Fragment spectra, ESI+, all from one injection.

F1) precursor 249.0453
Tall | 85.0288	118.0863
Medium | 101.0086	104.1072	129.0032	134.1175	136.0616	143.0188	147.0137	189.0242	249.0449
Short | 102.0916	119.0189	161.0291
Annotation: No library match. Formula: undetermined. Neutral losses: C2H4O2 to 189.0242. Eluted at 0.3 min.

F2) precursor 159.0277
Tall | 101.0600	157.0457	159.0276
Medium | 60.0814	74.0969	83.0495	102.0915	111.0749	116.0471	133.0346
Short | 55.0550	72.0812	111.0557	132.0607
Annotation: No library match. Formula: undetermined. Small ions: 83.0495 C5H7O+, 55.0550 C4H7+. Eluted at 0.3 min.

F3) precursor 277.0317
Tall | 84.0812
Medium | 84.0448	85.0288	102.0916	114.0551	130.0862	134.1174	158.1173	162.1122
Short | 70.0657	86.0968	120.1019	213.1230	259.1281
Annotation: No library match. Formula: undetermined. Small ions: 114.0551 C5H8NO2+, 85.0288 C4H5O2+, 84.0448 C4H6NO+, 70.0657 C4H8N+. Eluted at 0.3 min.

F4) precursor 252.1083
Tall | 116.0706 [C5H10NO2+ loss of C5H4N4O]	134.1174	137.0456 [C5H5N4O+ loss of C5H9NO2]
Medium | 70.0656 [C4H8N+ loss of C6H6N4O3]	102.0916
Short | 72.0813 [C4H10N+ loss of C6H4N4O3]	84.0812 [C5H10N+ loss of C5H4N4O3]	90.0553 [C3H8NO2+ loss of C7H6N4O]	118.0863	126.0219	135.1211	136.0616 [C5H6N5+ loss of C5H8O3]	216.0862	234.0964
Annotation: Tentative composition C10H14N5O3+. A better scan would help confirm this. Eluted at 0.4 min.

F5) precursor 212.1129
Tall | 70.0656	85.0288 [C4H5O2+ loss of C3H13NO4]
Medium | 69.0340 [C4H5O+ loss of C3H13NO5]	81.0339 [C5H5O+ loss of C2H13NO5]	84.0811	97.0286 [C5H5O2+ loss of C2H13NO4]	110.0602	110.0714	127.0389 [C6H7O3+ loss of CH11NO3]	137.0456 [C4H9O5+ loss of C3H9NO]	145.0493 [C6H9O4+ loss of CH9NO2]	156.0765	166.0856	194.0800
Annotation: Tentative composition C7H18NO6+. This ion alone may not settle the call. Eluted at 0.4 min.

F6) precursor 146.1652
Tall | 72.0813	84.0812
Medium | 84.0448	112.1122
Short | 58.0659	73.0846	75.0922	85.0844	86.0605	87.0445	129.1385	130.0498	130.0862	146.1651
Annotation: [M+H]+ of C7H19N3: spermidine, NCCCCNCCCN. Much of the strong signal is not assigned to this ion. Eluted at 0.3 min.

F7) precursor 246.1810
Tall | 104.1072 [C5H14NO+ loss of C6H10N2O2]	246.1808 [precursor]
Medium | 84.0812 [C5H10N+ loss of C6H14N2O3]	85.0288 [C4H5O2+ loss of C7H19N3O]	100.0760 [C5H10NO+ loss of C6H14N2O2]	112.0506 [C4H6N3O+ loss of C7H18O2]	117.1023 [C5H13N2O+ loss of C6H11NO2]
Short | 58.0658 [C3H8N+ loss of C8H16N2O3]	60.0814 [C3H10N+ loss of C8H14N2O3]	70.0657 [C4H8N+ loss of C7H16N2O3]	72.0813 [C4H10N+ loss of C7H14N2O3]	102.0916 [C5H12NO+ loss of C6H12N2O2]	113.0541	228.1227
Annotation: Tentative composition C11H24N3O3+. The call may need more than this one scan. Eluted at 0.3 min.
Possible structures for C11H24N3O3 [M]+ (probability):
  0.15 C[N+](C)(C)CC(=O)NCCCCC(N)C(=O)O
  0.04 C[N+](C)(C)CC(=O)NC(CCCCN)C(=O)O (in silico)
  0.81 none of these

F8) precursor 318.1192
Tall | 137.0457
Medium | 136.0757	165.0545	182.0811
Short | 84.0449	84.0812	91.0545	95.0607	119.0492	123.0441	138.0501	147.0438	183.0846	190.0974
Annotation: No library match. Formula: undetermined. Eluted at 0.4 min.

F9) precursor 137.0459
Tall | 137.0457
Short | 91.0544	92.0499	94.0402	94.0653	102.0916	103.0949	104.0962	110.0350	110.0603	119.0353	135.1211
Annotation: The ion is C5H5N4O+. Eluted at 0.3 min.

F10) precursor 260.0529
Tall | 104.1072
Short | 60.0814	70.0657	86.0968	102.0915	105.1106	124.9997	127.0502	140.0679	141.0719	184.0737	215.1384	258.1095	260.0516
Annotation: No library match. Tentative formulas, best first: C6H15NO8P+ (score 0.29, explains 59%). Small ions: 127.0502 C5H7N2O2+, 104.1072 C5H14NO+. Eluted at 0.3 min.

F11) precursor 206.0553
Tall | 146.9816 [C2H5NaO4P+ loss of C3H9N]
Medium | 60.0814 [C3H10N+ protonated trimethylamine]	86.0968 [C5H12N+ loss of H2NaO4P]	112.1122	113.1156	130.1421	206.0550 [precursor]
Short | 84.0812 [C5H10N+ loss of H4NaO4P]	85.0288	85.0843	100.0217	129.1385	146.0270	204.0558
Annotation: Likely Phosphocholine, C[N+](C)(C)CCOP(=O)([O-])O (C5H14NO4P, [M+Na]+). A better scan would help confirm this. Eluted at 0.3 min.
Possible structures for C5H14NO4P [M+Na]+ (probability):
  0.83 Phosphocholine, C[N+](C)(C)CCOP(=O)([O-])O
  0.17 none of these

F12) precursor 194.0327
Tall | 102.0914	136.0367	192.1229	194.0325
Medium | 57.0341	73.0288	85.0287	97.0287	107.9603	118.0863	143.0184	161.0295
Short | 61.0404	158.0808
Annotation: The ion is C6H9KN3O2+. This ion alone may not settle the call. Eluted at 0.3 min.

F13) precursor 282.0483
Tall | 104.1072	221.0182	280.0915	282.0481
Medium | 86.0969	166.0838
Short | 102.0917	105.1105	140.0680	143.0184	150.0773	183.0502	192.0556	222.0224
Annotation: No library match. Formula: undetermined. Small ions: 102.0917 C5H12NO+. Eluted at 0.3 min.

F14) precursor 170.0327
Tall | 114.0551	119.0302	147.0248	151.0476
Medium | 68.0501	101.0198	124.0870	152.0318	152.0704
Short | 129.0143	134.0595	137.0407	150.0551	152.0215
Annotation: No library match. Formula: undetermined. Neutral losses: H2O to 152.0215. Eluted at 0.3 min.

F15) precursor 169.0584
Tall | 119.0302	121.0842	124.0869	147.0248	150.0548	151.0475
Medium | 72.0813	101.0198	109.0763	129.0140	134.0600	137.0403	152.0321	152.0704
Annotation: Tentative composition C5H10N2NaO3+. Much of the strong signal is not assigned to this ion. Eluted at 0.3 min.

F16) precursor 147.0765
Tall | 84.0448 [C4H6NO+ loss of CH5NO2]
Medium | 84.0812	130.0499 [C5H8NO3+ loss of NH3]
Short | 56.0502	72.0813 [C4H10N+ loss of CHNO3]	85.0480	85.0845	86.0604	87.0444 [C4H7O2+ loss of CH4N2O]	101.0713	102.0552 [C4H8NO2+ loss of CH3NO]	112.1120	130.0863	147.0762 [precursor]
Annotation: Likely Glutamine, NC(=O)CCC(N)C(=O)O (C5H10N2O3, [M+H]+). Likely class: Carboxylic acids and derivatives. Eluted at 0.3 min.
Possible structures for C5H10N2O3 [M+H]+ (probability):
  0.89 Glutamine, NC(=O)CCC(N)C(=O)O
  0.11 none of these

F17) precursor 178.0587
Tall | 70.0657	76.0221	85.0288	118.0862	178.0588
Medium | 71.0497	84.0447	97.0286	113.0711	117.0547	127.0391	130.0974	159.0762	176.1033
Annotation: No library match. Formula: undetermined. Small ions: 117.0547 C5H9O3+, 113.0711 C5H9N2O+, 85.0288 C4H5O2+, 84.0447 C4H6NO+, 71.0497 C4H7O+, 70.0657 C4H8N+. Eluted at 0.3 min.

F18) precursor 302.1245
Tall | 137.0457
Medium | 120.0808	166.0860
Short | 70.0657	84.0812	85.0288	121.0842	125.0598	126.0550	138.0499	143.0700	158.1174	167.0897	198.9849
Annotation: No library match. Tentative formulas, best first: C14H24NO2S2+ (score 0.18, explains 89%); C13H20NO7+ (score 0.12, explains 85%). Small ions: 120.0808 C8H10N+, 85.0288 C4H5O2+. Eluted at 0.4 min.

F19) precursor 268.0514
Tall | 164.9881 [C5H6KN2S+ loss of C4H9NO2]	268.0509 [precursor]
Medium | 122.0713 [C6H8N3+ loss of C3H7KO2S]	134.0324	180.9828 [C5H6KN2OS+ loss of C4H9NO]
Short | 123.0749	136.0616	137.0459	194.0144 [C6H9KN3S+ loss of C3H6O2]	208.0295	208.9777 [C6H6KN2O2S+ (piece *C(Cc1cnc([S-])[nH]1)C(=O)O)]	209.0380	224.0614 [C8H15KN3S+ loss of CO2]	266.0752
Annotation: Likely Ergothioneine, C[N+](C)(C)C(Cc1cnc([S-])[nH]1)C(=O)O (C9H15N3O2S, [M+K]+). This ion alone may not settle the call. Eluted at 0.3 min.

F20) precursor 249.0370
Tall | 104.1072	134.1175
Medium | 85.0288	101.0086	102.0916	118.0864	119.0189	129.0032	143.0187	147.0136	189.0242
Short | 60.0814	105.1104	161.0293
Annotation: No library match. Formula: undetermined. Small ions: 85.0288 C4H5O2+. Eluted at 0.3 min.

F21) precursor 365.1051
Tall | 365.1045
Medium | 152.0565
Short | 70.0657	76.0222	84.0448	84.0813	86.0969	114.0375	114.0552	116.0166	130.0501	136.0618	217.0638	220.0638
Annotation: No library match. Formula: undetermined. Small ions: 130.0501 C5H8NO3+, 114.0552 C5H8NO2+, 86.0969 C5H12N+, 84.0813 C5H10N+, 84.0448 C4H6NO+, 70.0657 C4H8N+. Eluted at 0.4 min.

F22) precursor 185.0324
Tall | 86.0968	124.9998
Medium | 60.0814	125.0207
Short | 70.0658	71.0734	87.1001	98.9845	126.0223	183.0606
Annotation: The ion is C5H10KN2O3+. This ion alone may not settle the call. Eluted at 0.3 min.

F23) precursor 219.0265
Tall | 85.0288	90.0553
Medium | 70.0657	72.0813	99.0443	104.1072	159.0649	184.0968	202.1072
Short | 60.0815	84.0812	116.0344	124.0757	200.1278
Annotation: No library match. Formula: undetermined. Small ions: 116.0344 C4H6NO3+, 90.0553 C3H8NO2+, 85.0288 C4H5O2+, 70.0657 C4H8N+. Eluted at 0.4 min.

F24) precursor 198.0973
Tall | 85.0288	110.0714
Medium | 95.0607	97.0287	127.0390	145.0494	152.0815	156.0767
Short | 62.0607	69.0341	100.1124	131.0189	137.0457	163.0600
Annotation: Tentative composition C6H16NO6+. Eluted at 0.3 min.

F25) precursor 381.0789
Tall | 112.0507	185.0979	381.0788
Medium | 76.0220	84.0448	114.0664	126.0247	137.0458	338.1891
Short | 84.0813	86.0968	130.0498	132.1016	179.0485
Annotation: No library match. Formula: undetermined. Small ions: 130.0498 C5H8NO3+, 86.0968 C5H12N+, 84.0813 C5H10N+, 84.0448 C4H6NO+. Eluted at 0.4 min.

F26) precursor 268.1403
Tall | 137.0457 [C5H5N4O+ loss of C6H13NO2]
Medium | 136.0617 [C5H6N5+ loss of C6H12O3]
Short | 86.0968 [C5H12N+ loss of C6H6N4O3]	90.0553	122.0713 [C6H8N3+ loss of C5H10N2O3]	132.1018 [C6H14NO2+ loss of C5H4N4O]	138.0498	164.9882
Annotation: C11H18N5O3+; most likely C11H17N5O3 as [M+H]+. No structure assigned. Eluted at 0.4 min.

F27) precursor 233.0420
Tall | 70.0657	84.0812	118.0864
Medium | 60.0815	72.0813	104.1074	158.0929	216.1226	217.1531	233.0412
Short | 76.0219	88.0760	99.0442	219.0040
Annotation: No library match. Formula: undetermined. Small ions: 88.0760 C4H10NO+, 84.0812 C5H10N+, 72.0813 C4H10N+. Eluted at 0.3 min.

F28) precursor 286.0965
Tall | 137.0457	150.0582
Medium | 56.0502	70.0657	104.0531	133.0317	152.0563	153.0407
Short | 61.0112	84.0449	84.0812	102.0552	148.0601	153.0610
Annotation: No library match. Formula: undetermined. Small ions: 102.0552 C4H8NO2+, 84.0812 C5H10N+, 84.0449 C4H6NO+, 70.0657 C4H8N+, 56.0502 C3H6N+. Eluted at 0.4 min.

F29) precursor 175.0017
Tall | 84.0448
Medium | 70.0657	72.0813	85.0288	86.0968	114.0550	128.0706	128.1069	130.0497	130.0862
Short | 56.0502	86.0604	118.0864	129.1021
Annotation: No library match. Formula: undetermined. Eluted at 0.4 min.

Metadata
Species: Mus musculus
Instrument: Q Exactive Plus
This injection: health: healthy; treatment: uninfected, no treatment; strain: C3H/HeJ; method: C8 column, positive mode, Q Exactive Plus; time: 17 days after infection; material: liver
Project: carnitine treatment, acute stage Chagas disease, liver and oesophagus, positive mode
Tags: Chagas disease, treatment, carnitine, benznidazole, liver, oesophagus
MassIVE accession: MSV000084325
